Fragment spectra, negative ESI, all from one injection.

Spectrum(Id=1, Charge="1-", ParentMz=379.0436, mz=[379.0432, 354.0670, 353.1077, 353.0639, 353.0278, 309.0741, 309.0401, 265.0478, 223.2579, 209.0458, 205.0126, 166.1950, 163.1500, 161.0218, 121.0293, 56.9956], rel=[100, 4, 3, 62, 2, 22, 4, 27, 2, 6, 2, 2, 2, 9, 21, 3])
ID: The ion is C18H12NaO8-. This ion alone may not settle the call. It comes off at 11.3 min. Energy setting: 30.

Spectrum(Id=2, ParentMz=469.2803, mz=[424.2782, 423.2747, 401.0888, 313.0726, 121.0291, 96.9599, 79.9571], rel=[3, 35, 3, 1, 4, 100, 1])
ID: Best ion formula, uncertain: C25H41O8-. The spectrum may be mixed. It comes off at 11.4 min. Energy setting: 30.

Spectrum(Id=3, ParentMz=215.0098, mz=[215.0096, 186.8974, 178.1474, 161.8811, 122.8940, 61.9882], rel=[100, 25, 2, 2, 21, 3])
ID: Likely inorganic or metal-containing ion. Estimated probability 0.80. It comes off at 11.2 min. Energy setting: 30.

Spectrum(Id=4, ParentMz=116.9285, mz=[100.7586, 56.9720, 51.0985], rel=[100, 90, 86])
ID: Likely inorganic or metal-containing ion. A better scan would help confirm this. Estimated probability 0.78. It comes off at 11.3 min. Energy setting: 30.

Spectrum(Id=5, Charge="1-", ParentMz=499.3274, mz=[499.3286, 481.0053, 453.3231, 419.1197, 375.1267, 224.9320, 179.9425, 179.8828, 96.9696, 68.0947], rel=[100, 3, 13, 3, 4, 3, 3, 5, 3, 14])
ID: Best ion formula, uncertain: C27H47O8-. It comes off at 11.4 min. Energy setting: 30.

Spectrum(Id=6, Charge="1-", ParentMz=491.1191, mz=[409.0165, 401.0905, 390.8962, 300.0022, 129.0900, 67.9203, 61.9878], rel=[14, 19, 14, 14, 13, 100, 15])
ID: The ion is C23H23O12-. A better scan would help confirm this. Much of the strong signal is not assigned to this ion. It comes off at 11.4 min. Energy setting: 30.

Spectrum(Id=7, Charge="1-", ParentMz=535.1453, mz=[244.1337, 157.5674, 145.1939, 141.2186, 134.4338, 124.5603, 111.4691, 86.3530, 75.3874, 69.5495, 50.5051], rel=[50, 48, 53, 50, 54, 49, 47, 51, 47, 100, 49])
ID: Best ion formula, uncertain: C25H27O13-. A better scan would help confirm this. Much of the strong signal is not assigned to this ion. It comes off at 11.2 min. Energy setting: 30.

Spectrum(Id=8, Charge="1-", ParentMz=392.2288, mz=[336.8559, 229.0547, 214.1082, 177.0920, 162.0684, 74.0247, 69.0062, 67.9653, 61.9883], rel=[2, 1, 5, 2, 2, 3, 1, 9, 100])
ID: Candidate ion formulas, none certain: C18H34NO8- 0.90. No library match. It comes off at 11.3 min. Energy setting: 30.

Spectrum(Id=9, ParentMz=469.2267, mz=[469.2259, 423.2751, 402.1591, 389.1958, 190.8241, 182.0195, 119.9245, 96.9600, 61.9884], rel=[100, 3, 2, 1, 1, 1, 1, 39, 21], ann=["C24H37O7S- (precursor)", "", "", "", "", "", "", "HO4S-", ""])
ID: The ion is C24H37O7S-. A better scan would help confirm this. Estimated probability 0.90. It comes off at 11.2 min. Energy setting: 30.

Spectrum(Id=10, Charge="1-", ParentMz=481.3167, mz=[481.3170, 407.2775, 405.2660, 398.8438, 389.2707, 388.8407, 372.8428, 371.2592, 326.9131, 275.8818, 96.9599, 73.0294, 67.9697, 67.9657], rel=[100, 8, 3, 2, 6, 2, 2, 4, 2, 2, 7, 63, 9, 2], ann=["C27H45O7- (precursor)", "", "", "", "C24H37O4-", "", "", "C24H35O3-", "", "", "", "C3H5O2-", "", ""])
ID: Best ion formula, uncertain: C27H45O7-. A better scan would help confirm this. Estimated probability 0.74. It comes off at 11.4 min. Energy setting: 30.

Spectrum(Id=11, Charge="1-", ParentMz=397.2054, mz=[397.2066, 96.9599, 79.9573, 67.9659], rel=[100, 64, 2, 4], ann=["C21H33O5S- (precursor)", "HO4S-", "", ""])
ID: Best ion formula, uncertain: C21H33O5S-. Estimated probability 0.62. It comes off at 11.2 min. Energy setting: 30.
Ranked candidates for C21H34O5S [M-H]-: HPOS, CC(=O)C1CCC2C3CCC4CC(OS(=O)(=O)O)CCC4(C)C3CCC12C: 0.30 | CC(O)C1CCC2C3CC=C4CC(OS(=O)(=O)O)CCC4(C)C3CCC12C: 0.06 | pregnenediol sulfate, CC12CCC3C(CCC4CCCCC43C)C1CCC2C=C(O)OS(=O)(=O)O: 0.04 | not listed: 0.60

Spectrum(Id=12, Charge="1-", ParentMz=257.0820, mz=[257.0814, 221.8417, 163.0398, 152.0434, 151.0398, 127.0760, 124.0762, 111.9651, 109.0293, 107.0498, 106.9278], rel=[20, 2, 2, 3, 100, 1, 3, 1, 3, 3, 2], ann=["C15H13O4- (precursor)", "", "", "", "C8H7O3- (*CC(=O)c1ccc(O)cc1O)", "", "", "", "", "", ""])
ID: [M-H]- of C15H14O4, probably Davidigenin, O=C(CCc1ccc(O)cc1)c1ccc(O)cc1O. Likely class: Linear 1,3-diarylpropanoids. Estimated probability 0.71. It comes off at 11.3 min. Energy setting: 30.
Ranked candidates for C15H14O4 [M-H]-: Davidigenin, O=C(CCc1ccc(O)cc1)c1ccc(O)cc1O: 0.71 | not listed: 0.29

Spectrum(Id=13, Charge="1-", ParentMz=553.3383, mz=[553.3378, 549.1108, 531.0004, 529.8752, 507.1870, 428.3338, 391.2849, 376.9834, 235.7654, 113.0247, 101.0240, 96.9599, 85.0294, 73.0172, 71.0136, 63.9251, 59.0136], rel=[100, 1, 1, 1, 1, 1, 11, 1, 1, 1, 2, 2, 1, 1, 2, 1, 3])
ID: Losses from the precursor: C6H10O5 to 391.2849. No formula scored well. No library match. It comes off at 11.3 min. Energy setting: 30.

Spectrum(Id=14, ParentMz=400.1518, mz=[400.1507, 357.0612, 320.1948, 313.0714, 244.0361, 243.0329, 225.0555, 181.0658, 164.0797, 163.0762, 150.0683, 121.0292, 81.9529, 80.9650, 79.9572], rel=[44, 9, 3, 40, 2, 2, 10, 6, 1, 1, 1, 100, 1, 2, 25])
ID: Ion C19H27O7S-, likely [M-H]- of C19H28O7S; structure open. What was isolated is the M+1 isotope of that ion. Estimated probability 0.92. It comes off at 11.4 min. Energy setting: 30.

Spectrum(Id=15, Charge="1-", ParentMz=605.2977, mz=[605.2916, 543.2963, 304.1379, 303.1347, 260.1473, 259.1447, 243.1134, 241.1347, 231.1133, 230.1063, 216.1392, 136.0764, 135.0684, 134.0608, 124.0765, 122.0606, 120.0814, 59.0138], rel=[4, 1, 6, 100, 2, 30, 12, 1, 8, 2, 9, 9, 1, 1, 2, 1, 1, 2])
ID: No formula scored well. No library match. It comes off at 11.3 min. Energy setting: 30.

Spectrum(Id=16, Charge="1-", ParentMz=513.2887, mz=[513.2864, 467.3364, 445.1125, 121.0293, 118.8883, 96.9599, 67.9749, 67.9709, 57.0345], rel=[100, 3, 8, 6, 2, 32, 5, 9, 6], ann=["C27H45O7S- (precursor)", "", "", "C7H5O2-", "", "HO4S-", "", "", "C3H5O-"])
ID: Ion C27H45O7S-, likely [M-H]- of C27H46O7S; structure open. A better scan would help confirm this. Estimated probability 0.90. It comes off at 11.4 min. Energy setting: 30.
Ranked candidates for C27H46O7S [M-H]-: eurysterol A sulfonic acid, CC(C)CCCC(C)C1CCC2C1(C)CCC1C23CC(O)C2(O)CC(OS(=O)(=O)O)CCC12CO3: 0.15 | CC(C)CCCC(C)C1CCC2C3=CC(OS(=O)(=O)O)C4(O)CC(O)CCC4(C)C3(O)CCC21C: 0.09 | CC(C)CC(O)CC(C)C1CCC2C3CC4OC45C(O)C(OS(=O)(=O)O)CCC5(C)C3CCC12C: 0.04 | CC(CC=CC(C)C1CCC2C1(C)CCC1C3(C)CCC(O)CC3CC(O)C12O)COS(=O)(=O)O: 0.03 | not listed: 0.69

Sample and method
Mass spectrometer: Thermo Scientific Q Exactive Plus
Repository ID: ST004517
